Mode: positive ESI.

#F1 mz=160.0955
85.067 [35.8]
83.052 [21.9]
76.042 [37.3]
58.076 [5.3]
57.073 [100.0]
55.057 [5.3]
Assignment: Tentative composition C7H14NO3+. A better scan would help confirm this. Some main peaks are unassigned, so the spectrum may be mixed. Eluted at 192 s.

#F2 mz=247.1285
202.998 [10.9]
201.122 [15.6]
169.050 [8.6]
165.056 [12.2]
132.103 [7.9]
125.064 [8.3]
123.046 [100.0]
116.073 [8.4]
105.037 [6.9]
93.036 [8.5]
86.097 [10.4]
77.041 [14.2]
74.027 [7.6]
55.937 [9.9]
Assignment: Fragments with one fitting formula: 132.103 C6H14NO2+, 86.097 C5H12N+. Eluted at 157 s.

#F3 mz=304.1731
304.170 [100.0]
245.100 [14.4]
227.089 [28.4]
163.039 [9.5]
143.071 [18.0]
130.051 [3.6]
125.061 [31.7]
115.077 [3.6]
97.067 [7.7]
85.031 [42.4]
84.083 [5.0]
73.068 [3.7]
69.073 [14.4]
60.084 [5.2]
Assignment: No confident match or formula. Eluted at 197 s.

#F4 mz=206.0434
206.044 [41.1] C10H8NO4+ precursor
188.070 [15.6]
188.033 [19.5]
178.050 [65.5] C9H8NO3+ loss of CO
161.043 [8.8]
160.040 [100.0] C9H6NO2+ loss of CH2O2
146.060 [13.8]
132.046 [62.9] C8H6NO+ loss of C2H2O3
115.056 [7.2]
105.036 [21.7]
104.052 [24.7]
91.058 [6.7]
77.041 [33.9]
67.057 [10.0]
Assignment: Tentatively xanthurenic acid, O=C(O)c1cc(O)c2cccc(O)c2n1 (C10H7NO4, [M+H]+). A better scan would help confirm this. Eluted at 188 s.
Ranked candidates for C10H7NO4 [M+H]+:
xanthurenic acid, O=C(O)c1cc(O)c2cccc(O)c2n1 59%
other 41%

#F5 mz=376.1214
202.052 [6.6] C11H8NO3+
194.066 [3.7]
184.068 [9.3]
183.064 [100.0]
166.059 [9.0]
165.055 [69.8] C9H9O3+
147.046 [4.1] C9H7O2+
138.064 [8.3]
137.061 [58.6] C8H9O2+
129.105 [3.5]
123.045 [19.8] C7H7O2+
109.068 [4.8]
Assignment: Ion C15H22NO10+, likely [M+NH4]+ of C15H18O10; structure open. Eluted at 122 s.
Ranked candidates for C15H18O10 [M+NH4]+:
O=C(O)CCc1cc(O)cc(OC2OC(C(=O)O)C(O)C(O)C2O)c1 8%
O=C(CCc1cc(O)cc(O)c1)OC1OC(C(=O)O)C(O)C(O)C1O (in silico) 3%
other 89%

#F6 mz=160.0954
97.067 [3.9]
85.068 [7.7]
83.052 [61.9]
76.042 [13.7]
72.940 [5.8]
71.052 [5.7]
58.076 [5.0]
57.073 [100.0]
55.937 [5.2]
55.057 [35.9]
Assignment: The ion is C7H14NO3+. Some main peaks are unassigned, so the spectrum may be mixed. Eluted at 181 s.

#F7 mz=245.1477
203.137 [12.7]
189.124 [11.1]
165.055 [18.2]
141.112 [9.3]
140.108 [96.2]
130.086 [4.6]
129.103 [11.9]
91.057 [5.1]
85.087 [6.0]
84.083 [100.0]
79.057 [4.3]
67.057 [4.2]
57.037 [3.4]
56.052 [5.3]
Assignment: Tentative composition C11H21N2O4+. The call may need more than this one scan. Eluted at 198 s.

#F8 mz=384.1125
384.107 [29.4]
253.074 [10.2]
252.071 [74.2]
207.049 [14.4]
206.044 [100.0]
205.047 [12.4] C6H9N2O6+
203.003 [11.1]
192.052 [17.0]
188.056 [18.0] C7H10NO5+
178.050 [38.6]
162.079 [29.1] C7H8N5+
160.040 [59.2] C9H6NO2+
136.062 [11.6]
132.046 [14.7] C8H6NO+
Assignment: Tentatively S-N6-succinyladenosine, O=C(O)CC(Nc1ncnc2c1ncn2C1OC(CO)C(O)C1O)C(=O)O (C14H17N5O8, [M+H]+). Class: Purine nucleosides. Eluted at 166 s.
Ranked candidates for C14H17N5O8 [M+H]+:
S-N6-succinyladenosine, O=C(O)CC(Nc1ncnc2c1ncn2C1OC(CO)C(O)C1O)C(=O)O 66%
other 34%

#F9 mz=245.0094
245.007 [6.9]
242.183 [9.2]
242.096 [5.9]
225.158 [20.3]
201.123 [10.2]
166.059 [9.2]
165.055 [100.0] C9H9O3+ loss of SO3
164.069 [6.4]
162.055 [8.1]
138.092 [9.1]
119.050 [21.1] C8H7O+
91.057 [13.5]
86.099 [14.5]
84.084 [9.3]
Assignment: Ion C9H9O6S+, likely [M+H]+ of C9H8O6S; structure open. Eluted at 162 s.

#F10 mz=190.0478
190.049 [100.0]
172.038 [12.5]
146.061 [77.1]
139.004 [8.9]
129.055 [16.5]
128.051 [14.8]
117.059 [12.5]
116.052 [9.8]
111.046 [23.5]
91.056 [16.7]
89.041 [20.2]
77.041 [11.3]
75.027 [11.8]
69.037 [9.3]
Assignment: Mass differences fit CO2 to 146.061. Eluted at 201 s.

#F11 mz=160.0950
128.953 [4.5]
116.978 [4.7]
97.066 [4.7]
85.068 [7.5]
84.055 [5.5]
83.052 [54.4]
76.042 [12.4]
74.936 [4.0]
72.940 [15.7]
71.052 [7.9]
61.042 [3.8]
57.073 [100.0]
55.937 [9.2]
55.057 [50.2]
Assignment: The ion is C7H14NO3+. Some main peaks are unassigned, so the spectrum may be mixed. Eluted at 179 s.

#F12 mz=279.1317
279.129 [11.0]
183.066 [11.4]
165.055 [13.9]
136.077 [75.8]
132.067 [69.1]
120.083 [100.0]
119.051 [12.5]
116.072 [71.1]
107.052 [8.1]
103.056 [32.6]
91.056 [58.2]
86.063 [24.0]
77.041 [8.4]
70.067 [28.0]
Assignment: Tentative composition C14H19N2O4+. The call may need more than this one scan. Some main peaks are unassigned, so the spectrum may be mixed. Eluted at 179 s.

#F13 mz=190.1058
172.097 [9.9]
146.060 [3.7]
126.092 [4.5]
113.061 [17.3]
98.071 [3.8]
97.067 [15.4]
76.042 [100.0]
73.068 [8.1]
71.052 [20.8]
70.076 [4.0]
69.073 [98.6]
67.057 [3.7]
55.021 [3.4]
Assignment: Tentative composition C8H16NO4+. The call may need more than this one scan. Some main peaks are unassigned, so the spectrum may be mixed. Eluted at 187 s.

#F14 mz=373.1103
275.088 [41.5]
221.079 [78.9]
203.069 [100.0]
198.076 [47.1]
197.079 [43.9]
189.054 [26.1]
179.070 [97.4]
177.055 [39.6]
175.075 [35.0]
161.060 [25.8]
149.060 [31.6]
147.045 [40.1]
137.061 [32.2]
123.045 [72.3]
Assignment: Ion C16H21O10+, likely [M+H]+ of C16H20O10; structure open. Eluted at 208 s.

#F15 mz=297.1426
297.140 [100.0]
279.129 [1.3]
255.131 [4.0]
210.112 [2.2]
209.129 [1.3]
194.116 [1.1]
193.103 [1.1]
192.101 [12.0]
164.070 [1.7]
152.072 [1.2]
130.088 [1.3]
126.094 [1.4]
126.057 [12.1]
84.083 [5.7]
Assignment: Fragments with one fitting formula: 126.057 C6H8NO2+. Eluted at 170 s.

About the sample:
Source: Mus musculus
Acquired on: impact II
Preparation in this study: 10 mg tissue extracted with acetonitrile:methanol:water 2:2:1, dried, resuspended in acetonitrile-water 1:1; RP C18 UHPLC (BEH C18) on Bruker Impact II QTOF, positive mode.
Method: reversed-phase C18, positive mode, Impact II QTOF
Project: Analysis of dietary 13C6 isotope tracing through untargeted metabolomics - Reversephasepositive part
Tags: Kidney
